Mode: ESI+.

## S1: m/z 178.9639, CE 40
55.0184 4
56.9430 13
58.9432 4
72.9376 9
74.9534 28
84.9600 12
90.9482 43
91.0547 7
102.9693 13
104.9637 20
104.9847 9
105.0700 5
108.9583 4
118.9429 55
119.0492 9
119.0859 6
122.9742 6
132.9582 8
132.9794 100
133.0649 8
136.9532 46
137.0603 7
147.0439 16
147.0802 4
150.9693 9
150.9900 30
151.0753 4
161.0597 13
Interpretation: Likely inorganic or metal-containing ion. Estimated probability 0.80. The spectrum may be mixed. Retention 4.4 min.

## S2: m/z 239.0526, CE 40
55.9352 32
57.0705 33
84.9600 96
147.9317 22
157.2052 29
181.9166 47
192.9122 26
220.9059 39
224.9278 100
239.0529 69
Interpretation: Likely inorganic or metal-containing ion. Estimated probability 0.65. The spectrum may be mixed. Retention 4.5 min.

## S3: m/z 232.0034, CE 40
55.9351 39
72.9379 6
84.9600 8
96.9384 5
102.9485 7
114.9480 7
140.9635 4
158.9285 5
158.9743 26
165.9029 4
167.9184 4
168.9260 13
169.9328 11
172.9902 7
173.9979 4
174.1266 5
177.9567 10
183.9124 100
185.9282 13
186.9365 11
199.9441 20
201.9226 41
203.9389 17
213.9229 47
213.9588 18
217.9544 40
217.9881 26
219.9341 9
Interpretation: Likely inorganic or metal-containing ion. Estimated probability 0.80. The spectrum may be mixed. Retention 4.5 min.

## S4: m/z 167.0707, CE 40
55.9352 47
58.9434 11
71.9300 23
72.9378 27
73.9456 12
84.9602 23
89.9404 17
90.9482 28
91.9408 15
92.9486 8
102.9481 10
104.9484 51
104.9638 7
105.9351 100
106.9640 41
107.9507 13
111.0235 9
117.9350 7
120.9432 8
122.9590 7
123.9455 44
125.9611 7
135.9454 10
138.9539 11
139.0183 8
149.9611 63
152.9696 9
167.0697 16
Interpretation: Likely inorganic or metal-containing ion. Estimated probability 0.80. The spectrum may be mixed. Retention 4.5 min.

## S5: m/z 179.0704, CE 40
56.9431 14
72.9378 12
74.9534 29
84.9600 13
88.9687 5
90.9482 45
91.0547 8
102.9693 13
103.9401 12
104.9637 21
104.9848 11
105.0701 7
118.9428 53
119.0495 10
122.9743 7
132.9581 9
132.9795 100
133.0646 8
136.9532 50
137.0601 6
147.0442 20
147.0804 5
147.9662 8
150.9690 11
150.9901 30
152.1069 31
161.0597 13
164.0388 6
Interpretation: Tentative composition C10H11O3+. The call may need more than this one scan. Some main peaks are unassigned, so the spectrum may be mixed. The spectrum may be mixed. Retention 4.5 min.

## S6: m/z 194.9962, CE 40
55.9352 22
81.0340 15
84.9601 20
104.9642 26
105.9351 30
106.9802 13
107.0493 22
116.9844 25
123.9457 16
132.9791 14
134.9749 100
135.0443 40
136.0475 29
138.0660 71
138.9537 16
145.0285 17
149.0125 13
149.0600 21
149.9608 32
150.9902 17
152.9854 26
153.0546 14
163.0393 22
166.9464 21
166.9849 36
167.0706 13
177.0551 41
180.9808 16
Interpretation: Precursor loses C2H4O2 to 134.9749. No formula scored well. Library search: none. The spectrum may be mixed. Retention 4.5 min.

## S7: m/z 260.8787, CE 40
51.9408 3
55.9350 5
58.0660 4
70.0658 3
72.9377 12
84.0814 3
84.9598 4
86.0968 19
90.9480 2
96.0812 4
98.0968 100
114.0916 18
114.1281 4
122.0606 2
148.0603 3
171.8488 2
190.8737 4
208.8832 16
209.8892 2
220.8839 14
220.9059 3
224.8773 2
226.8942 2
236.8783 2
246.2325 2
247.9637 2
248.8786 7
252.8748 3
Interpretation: No formula scored well. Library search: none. The spectrum may be mixed. Retention 4.4 min.

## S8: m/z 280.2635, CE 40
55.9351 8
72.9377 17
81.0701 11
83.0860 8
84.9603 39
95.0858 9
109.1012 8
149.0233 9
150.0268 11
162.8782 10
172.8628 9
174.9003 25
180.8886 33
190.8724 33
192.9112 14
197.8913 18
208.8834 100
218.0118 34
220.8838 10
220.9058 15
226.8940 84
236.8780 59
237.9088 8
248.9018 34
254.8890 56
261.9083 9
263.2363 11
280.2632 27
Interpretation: Fragments with one fitting formula: 109.1012 C8H13+, 95.0858 C7H11+, 83.0860 C6H11+, 81.0701 C6H9+. No formula scored well. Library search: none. The spectrum may be mixed. Retention 4.5 min.

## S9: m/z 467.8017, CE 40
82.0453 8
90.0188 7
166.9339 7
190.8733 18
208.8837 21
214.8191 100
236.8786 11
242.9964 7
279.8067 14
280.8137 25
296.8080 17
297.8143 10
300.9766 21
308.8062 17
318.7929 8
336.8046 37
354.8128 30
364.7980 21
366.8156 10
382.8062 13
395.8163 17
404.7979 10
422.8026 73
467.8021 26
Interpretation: Likely inorganic or metal-containing ion. Estimated probability 0.80. Retention 4.5 min.

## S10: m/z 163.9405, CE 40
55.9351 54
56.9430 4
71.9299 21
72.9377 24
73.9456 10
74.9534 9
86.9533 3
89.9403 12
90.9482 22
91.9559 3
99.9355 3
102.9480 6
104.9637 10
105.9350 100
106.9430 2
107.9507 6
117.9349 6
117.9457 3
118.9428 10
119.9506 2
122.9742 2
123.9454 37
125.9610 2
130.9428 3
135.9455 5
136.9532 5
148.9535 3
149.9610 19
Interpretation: Likely inorganic or metal-containing ion. Estimated probability 0.80. The spectrum may be mixed. Retention 4.5 min.

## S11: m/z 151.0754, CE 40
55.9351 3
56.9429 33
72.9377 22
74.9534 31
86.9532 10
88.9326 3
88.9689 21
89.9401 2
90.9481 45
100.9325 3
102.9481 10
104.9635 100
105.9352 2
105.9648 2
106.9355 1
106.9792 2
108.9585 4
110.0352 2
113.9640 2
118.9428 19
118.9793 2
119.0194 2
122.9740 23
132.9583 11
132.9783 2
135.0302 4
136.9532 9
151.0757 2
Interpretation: Likely inorganic or metal-containing ion. Estimated probability 0.80. The spectrum may be mixed. Retention 4.5 min.

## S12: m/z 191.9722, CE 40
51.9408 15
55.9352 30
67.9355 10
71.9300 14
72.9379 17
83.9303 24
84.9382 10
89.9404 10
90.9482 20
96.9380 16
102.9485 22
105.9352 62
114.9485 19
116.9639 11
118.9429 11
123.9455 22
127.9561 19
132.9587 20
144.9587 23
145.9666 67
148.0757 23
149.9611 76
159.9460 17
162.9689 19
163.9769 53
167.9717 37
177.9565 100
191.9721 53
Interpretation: Likely inorganic or metal-containing ion. Estimated probability 0.80. The spectrum may be mixed. Retention 4.5 min.

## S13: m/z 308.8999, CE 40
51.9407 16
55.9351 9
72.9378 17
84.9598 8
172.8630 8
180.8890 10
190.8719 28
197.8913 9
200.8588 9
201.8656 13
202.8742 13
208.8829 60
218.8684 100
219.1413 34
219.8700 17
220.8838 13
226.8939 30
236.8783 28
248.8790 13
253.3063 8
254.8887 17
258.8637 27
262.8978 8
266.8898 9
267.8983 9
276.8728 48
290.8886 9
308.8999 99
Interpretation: Likely inorganic or metal-containing ion. Estimated probability 0.80. Retention 4.5 min.

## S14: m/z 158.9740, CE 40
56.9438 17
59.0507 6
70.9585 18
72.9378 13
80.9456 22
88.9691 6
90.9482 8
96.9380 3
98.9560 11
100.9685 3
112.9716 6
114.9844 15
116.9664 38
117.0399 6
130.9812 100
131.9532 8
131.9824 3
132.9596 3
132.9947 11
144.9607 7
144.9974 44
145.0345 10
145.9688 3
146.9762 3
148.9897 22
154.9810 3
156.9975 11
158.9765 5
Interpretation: Likely inorganic or metal-containing ion. Estimated probability 0.80. The spectrum may be mixed. Retention 4.5 min.

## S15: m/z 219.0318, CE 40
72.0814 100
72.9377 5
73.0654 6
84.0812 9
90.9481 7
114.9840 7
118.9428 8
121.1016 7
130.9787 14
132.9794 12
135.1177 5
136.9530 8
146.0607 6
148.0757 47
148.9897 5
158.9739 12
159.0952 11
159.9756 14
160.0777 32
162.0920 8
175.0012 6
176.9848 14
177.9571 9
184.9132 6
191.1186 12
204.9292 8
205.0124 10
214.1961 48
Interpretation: Fragments with one fitting formula: 73.0654 C4H9O+. No formula scored well. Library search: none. The spectrum may be mixed. Retention 4.5 min.

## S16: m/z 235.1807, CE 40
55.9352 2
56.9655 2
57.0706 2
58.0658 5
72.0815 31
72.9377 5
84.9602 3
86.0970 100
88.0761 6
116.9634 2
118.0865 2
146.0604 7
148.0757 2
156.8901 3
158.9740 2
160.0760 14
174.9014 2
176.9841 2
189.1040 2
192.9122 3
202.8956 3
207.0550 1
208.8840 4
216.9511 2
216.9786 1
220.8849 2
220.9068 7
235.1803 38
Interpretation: C14H23N2O+; most likely C14H22N2O as [M+H]+. No structure assigned. Likely class: Carboxylic acids and derivatives. Estimated probability 0.89. The spectrum may be mixed. Retention 4.4 min.
Assigned peaks: 235.1803 C14H23N2O+ precursor; 88.0761 C4H10NO+; 86.0970 C5H12N+; 72.0815 C4H10N+; 58.0658 C3H8N+

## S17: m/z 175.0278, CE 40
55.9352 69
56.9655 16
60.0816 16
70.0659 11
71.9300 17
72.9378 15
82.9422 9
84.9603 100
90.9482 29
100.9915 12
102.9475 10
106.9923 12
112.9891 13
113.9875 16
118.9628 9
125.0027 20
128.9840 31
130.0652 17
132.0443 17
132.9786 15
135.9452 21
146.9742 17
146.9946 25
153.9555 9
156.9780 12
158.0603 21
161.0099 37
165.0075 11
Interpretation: Likely inorganic or metal-containing ion. Estimated probability 0.80. The spectrum may be mixed. Retention 4.5 min.

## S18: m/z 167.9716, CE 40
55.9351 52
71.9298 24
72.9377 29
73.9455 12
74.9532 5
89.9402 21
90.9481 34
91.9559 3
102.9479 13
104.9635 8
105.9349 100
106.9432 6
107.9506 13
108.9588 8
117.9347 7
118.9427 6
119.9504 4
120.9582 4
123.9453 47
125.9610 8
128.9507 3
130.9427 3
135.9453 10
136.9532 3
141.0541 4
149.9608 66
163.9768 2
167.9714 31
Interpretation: Likely inorganic or metal-containing ion. Estimated probability 0.80. Retention 4.5 min.

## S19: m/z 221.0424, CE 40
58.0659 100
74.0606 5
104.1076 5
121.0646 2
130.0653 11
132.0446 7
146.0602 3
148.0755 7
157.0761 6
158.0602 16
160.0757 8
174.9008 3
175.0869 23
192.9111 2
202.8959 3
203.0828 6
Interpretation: Ion formula C9H10NaO5+; adduct and structure open. This ion alone may not settle the call. The spectrum may be mixed. Retention 4.5 min.

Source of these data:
Organism or sample type: Triticum aestivum
Acquired on: Thermo Q Exactive HF-X Orbitrap
Material: grain
Strain: Zhengmai 7698
Method: positive polarity, C18
Extract: 80% methanol
Run details: chromatography: Reversed phase; Thermo Hypersil GOLD C18 (100 x 2.1mm, 1.9um); cultivar: ZM7698
Project: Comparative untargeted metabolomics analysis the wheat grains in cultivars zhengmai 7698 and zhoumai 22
